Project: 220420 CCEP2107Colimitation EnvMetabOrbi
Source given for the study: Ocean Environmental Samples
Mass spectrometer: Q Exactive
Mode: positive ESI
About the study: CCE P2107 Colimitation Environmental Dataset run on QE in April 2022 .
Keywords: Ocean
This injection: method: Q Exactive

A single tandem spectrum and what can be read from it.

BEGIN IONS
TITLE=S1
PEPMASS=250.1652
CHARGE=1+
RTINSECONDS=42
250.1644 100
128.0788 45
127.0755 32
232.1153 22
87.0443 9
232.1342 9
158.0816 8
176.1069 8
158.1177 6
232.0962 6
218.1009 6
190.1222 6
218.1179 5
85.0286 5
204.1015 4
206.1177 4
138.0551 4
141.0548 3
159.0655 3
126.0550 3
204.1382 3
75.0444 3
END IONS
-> Best ion formula, uncertain: C11H24NO5+. The call may need more than this one scan.
